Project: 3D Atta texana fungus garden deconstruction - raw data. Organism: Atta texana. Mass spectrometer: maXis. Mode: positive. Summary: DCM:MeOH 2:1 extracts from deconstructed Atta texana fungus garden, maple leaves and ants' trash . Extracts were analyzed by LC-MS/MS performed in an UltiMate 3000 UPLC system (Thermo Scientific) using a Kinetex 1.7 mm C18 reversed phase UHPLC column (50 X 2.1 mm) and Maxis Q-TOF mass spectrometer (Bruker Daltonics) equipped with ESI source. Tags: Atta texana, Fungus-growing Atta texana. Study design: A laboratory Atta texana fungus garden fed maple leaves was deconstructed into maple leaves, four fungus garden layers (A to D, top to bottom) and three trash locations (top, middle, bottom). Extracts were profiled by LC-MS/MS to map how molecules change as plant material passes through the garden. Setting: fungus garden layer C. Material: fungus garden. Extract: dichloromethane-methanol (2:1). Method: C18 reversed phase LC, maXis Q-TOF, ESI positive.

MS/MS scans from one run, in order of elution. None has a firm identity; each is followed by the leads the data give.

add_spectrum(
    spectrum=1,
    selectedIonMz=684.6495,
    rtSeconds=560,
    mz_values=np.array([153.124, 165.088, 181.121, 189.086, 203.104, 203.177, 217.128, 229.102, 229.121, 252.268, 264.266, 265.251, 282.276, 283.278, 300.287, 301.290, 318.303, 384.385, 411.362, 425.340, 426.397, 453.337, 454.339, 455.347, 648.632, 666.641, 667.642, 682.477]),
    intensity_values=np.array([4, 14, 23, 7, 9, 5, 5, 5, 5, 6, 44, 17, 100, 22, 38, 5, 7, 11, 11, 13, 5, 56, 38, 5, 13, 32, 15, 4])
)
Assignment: Ion formula C42H86NO5+; adduct and structure open. A better scan would help confirm this. Much of the strong signal is not assigned to this ion.

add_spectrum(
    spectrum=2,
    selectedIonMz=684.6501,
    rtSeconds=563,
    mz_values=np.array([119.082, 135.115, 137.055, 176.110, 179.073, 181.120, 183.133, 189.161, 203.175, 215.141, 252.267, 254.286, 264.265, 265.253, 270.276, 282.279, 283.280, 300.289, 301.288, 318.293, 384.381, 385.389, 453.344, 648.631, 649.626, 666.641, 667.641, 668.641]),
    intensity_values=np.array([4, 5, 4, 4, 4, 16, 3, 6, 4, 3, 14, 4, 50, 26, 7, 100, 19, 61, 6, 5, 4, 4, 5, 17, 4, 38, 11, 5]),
    annotation=["", "", "", "", "", "", "", "", "", "", "", "", "", "C18H33O+", "", "C18H36NO+", "", "C18H38NO2+", "C22H37+", "", "", "", "", "C42H82NO3+ (2 H2O lost)", "", "C42H84NO4+ (H2O lost)", "", ""]
)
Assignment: Tentatively the lipid Cer 42:0;O4 (C42H85NO5, [M+H]+). A better scan would help confirm this.

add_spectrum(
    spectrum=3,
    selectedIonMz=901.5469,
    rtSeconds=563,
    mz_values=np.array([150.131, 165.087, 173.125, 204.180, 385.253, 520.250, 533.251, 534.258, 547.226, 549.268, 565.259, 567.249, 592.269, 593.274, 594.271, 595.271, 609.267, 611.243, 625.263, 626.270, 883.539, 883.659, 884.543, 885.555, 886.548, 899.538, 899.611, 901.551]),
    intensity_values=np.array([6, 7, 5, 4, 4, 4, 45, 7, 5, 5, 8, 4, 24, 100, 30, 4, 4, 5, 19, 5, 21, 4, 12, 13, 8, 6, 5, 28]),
    annotation=["", "C5H13N2O4+", "", "", "", "", "C32H37O7+", "C30H36N3O6+", "", "C30H37N4O6+", "C36H37O6+", "C34H35N2O6+", "C37H38NO6+", "C35H37N4O5+", "C36H38N2O6+•", "", "", "", "C35H37N4O7+", "", "C55H71N4O6+ (H2O lost)", "", "C55H72N4O6+•", "", "", "", "", "C55H73N4O7+ precursor"]
)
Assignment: Ion C55H73N4O7+, likely [M+H]+ of C55H72N4O7; structure open. Class: Tetrapyrroles and derivatives.

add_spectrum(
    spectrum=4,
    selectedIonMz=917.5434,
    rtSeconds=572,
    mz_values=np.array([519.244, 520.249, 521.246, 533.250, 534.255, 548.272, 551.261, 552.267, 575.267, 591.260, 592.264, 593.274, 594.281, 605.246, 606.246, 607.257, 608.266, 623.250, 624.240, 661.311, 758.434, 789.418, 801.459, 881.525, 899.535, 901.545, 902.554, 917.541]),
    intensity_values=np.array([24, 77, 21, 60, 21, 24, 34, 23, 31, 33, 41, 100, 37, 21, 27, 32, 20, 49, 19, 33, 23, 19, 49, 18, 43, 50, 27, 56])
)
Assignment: Precursor loses H2O to 899.535, 2 H2O to 881.525. No confident formula. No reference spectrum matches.

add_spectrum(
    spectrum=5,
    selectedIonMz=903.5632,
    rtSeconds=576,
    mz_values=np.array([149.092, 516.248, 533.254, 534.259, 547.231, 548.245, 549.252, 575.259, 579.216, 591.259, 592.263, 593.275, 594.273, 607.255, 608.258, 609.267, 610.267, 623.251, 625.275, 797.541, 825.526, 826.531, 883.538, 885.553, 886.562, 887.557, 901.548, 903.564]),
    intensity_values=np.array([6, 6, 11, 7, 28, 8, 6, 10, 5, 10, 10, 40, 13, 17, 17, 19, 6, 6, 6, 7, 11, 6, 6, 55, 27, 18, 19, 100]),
    annotation=["C5H13N2O3+", "C30H34N3O5+", "", "C30H36N3O6+", "", "C35H34NO5+", "C35H35NO5+•", "C32H37N3O7+•", "", "C35H35N4O5+", "", "C35H37N4O5+", "C36H38N2O6+•", "C35H35N4O6+", "", "", "C36H38N2O7+•", "C35H35N4O7+", "C36H39N3O7+•", "", "", "C54H70N2O5+•", "", "C55H73N4O6+ (H2O lost)", "C55H74N4O6+•", "", "", "C55H75N4O7+ precursor"]
)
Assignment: Ion C55H75N4O7+, likely [M+H]+ of C55H74N4O7; structure open. Class: Tetrapyrroles and derivatives.

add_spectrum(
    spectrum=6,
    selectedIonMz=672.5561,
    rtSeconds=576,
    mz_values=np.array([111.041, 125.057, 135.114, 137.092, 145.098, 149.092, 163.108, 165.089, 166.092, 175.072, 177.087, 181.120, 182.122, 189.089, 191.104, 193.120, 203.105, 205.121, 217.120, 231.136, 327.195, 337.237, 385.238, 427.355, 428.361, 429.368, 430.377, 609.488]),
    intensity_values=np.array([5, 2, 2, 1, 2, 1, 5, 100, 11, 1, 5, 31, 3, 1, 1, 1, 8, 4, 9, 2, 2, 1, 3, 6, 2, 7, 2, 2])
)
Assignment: Best ion formula, uncertain: C42H74NO5+. A better scan would help confirm this. Much of the strong signal is not assigned to this ion.

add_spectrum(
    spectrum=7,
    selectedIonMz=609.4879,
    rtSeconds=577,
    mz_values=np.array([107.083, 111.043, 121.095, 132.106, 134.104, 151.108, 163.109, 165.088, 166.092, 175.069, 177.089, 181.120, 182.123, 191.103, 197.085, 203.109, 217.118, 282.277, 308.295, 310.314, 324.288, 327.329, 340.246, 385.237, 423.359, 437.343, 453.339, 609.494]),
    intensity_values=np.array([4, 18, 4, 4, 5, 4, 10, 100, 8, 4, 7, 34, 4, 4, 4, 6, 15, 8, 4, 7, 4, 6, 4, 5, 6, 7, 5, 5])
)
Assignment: Best ion formula, uncertain: C40H65O4+. A better scan would help confirm this. Much of the strong signal is not assigned to this ion.

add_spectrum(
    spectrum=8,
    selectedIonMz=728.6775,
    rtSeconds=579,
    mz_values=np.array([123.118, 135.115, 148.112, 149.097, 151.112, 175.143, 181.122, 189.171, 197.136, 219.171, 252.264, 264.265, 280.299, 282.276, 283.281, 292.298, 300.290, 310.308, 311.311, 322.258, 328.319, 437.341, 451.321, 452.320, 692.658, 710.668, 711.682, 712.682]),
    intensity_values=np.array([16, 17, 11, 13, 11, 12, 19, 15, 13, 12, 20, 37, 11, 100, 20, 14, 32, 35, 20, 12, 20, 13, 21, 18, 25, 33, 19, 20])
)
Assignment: Best ion formula, uncertain: C44H90NO6+. A better scan would help confirm this.

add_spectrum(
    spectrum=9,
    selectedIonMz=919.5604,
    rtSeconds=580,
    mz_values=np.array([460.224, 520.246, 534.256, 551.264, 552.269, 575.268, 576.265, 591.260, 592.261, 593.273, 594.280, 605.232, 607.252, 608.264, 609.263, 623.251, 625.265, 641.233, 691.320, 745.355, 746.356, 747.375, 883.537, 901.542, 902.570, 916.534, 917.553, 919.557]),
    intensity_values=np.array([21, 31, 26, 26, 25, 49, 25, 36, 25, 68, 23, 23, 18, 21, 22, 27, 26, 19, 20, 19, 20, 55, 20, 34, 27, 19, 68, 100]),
    annotation=["", "", "", "", "C30H38N3O7+", "C37H37NO5+•", "", "C35H35N4O5+", "", "", "C32H40N3O8+", "", "C35H35N4O6+", "C37H38NO7+", "", "C35H35N4O7+", "C35H37N4O7+", "", "", "", "C45H50N2O8+•", "C44H51N4O7+", "C55H71N4O6+ (2 H2O lost)", "", "", "", "", ""]
)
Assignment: Best ion formula, uncertain: C55H75N4O8+. A better scan would help confirm this.

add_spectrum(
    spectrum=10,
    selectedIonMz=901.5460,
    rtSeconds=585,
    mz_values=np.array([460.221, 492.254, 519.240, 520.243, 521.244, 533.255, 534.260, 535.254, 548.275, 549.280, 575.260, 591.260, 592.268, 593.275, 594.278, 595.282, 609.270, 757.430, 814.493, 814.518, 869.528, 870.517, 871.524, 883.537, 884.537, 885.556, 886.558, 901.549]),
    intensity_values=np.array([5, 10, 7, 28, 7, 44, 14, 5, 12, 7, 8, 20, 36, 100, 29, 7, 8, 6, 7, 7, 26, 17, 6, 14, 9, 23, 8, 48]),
    annotation=["C27H30N3O4+", "C33H34NO3+", "C32H31N4O3+", "C29H34N3O6+", "", "", "", "C29H35N4O6+", "C31H38N3O6+", "C40H37O2+", "", "C35H35N4O5+", "C37H38NO6+", "C35H37N4O5+", "", "", "C35H37N4O6+", "C47H57N4O5+", "", "", "", "", "", "C55H71N4O6+ (H2O lost)", "", "", "", "C55H73N4O7+ precursor"]
)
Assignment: Best ion formula, uncertain: C55H73N4O7+. A better scan would help confirm this.

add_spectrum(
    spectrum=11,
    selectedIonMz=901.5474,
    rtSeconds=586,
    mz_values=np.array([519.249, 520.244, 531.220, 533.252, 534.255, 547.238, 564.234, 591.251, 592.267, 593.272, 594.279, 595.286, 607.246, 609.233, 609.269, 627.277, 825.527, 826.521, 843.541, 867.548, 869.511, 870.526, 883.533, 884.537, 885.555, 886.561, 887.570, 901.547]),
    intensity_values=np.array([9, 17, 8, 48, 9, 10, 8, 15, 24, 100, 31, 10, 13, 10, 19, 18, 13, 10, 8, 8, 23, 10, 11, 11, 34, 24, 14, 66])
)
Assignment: Best ion formula, uncertain: C55H73N4O7+. A better scan would help confirm this.

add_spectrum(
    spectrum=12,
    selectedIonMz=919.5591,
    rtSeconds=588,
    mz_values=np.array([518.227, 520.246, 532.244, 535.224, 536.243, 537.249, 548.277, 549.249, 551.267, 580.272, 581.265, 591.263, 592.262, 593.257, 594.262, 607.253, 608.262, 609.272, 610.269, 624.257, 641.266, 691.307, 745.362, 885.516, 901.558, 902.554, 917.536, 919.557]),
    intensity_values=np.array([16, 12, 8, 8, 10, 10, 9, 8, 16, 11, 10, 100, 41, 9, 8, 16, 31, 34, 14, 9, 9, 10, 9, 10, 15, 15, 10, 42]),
    annotation=["C29H32N3O6+", "", "C30H34N3O6+", "C33H31N2O5+", "C34H34NO5+", "", "", "", "C33H35N4O4+", "C36H38NO6+", "C35H37N2O6+", "C35H35N4O5+", "", "C31H37N4O8+", "C35H36N3O6+", "C35H35N4O6+", "C37H38NO7+", "C35H37N4O6+", "C36H38N2O7+•", "C37H38NO8+", "", "", "", "C54H69N4O7+ (CH6O lost)", "", "C55H74N4O7+•", "", "C55H75N4O8+ precursor"]
)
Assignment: Best ion formula, uncertain: C55H75N4O8+. A better scan would help confirm this.

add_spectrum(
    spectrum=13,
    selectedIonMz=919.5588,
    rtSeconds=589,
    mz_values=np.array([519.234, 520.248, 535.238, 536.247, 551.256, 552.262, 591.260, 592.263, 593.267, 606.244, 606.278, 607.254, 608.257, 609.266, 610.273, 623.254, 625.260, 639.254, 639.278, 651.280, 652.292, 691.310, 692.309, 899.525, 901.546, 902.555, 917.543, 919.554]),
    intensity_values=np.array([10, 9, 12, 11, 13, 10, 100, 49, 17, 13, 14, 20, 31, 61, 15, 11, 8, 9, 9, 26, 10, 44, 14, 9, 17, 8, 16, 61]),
    annotation=["", "C34H34NO4+", "", "", "C34H35N2O5+", "C34H36N2O5+•", "C35H35N4O5+", "", "", "C35H34N4O6+•", "C33H40N3O8+", "C35H35N4O6+", "", "", "", "C37H37NO8+•", "", "", "C36H39N4O7+", "C37H39N4O7+", "C39H42NO8+", "C40H43N4O7+", "C41H44N2O8+•", "", "C55H73N4O7+ (H2O lost)", "", "", "C55H75N4O8+ precursor"]
)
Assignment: Best ion formula, uncertain: C55H75N4O8+.

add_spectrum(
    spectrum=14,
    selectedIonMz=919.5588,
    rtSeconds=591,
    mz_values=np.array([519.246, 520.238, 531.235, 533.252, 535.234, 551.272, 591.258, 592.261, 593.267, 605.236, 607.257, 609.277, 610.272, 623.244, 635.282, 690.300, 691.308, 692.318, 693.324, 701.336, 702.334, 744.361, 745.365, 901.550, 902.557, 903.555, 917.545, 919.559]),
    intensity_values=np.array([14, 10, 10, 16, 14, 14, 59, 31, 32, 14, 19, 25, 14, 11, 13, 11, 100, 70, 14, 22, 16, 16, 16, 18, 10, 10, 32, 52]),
    annotation=["", "C33H32N2O4+•", "C32H35O7+", "", "", "C31H39N2O7+", "C35H35N4O5+", "", "C36H37N2O6+", "C35H33N4O6+", "C35H35N4O6+", "", "", "", "", "", "", "C40H44N4O7+•", "C40H45N4O7+", "C44H47NO7+•", "", "", "", "C55H73N4O7+ (H2O lost)", "C55H74N4O7+•", "", "", "C55H75N4O8+ precursor"]
)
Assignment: Best ion formula, uncertain: C55H75N4O8+. A better scan would help confirm this.

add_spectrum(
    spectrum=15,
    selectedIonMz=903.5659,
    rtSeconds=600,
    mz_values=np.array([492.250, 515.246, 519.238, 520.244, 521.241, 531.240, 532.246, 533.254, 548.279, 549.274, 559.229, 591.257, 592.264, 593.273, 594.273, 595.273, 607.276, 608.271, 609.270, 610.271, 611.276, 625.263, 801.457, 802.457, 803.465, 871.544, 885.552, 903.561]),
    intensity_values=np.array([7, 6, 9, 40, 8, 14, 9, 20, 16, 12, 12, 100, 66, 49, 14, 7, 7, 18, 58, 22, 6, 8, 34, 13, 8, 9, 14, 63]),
    annotation=["C28H34N3O5+", "C33H31N4O2+", "", "C29H34N3O6+", "", "C33H31N4O3+", "", "", "C36H38NO4+", "C35H37N2O4+", "C31H33N3O7+•", "C35H35N4O5+", "", "C35H37N4O5+", "C36H38N2O6+•", "", "", "", "C35H37N4O6+", "", "", "C35H37N4O7+", "C49H61N4O6+", "C50H62N2O7+•", "", "", "C55H73N4O6+ (H2O lost)", "C55H75N4O7+ precursor"]
)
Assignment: Ion C55H75N4O7+, likely [M+H]+ of C55H74N4O7; structure open.
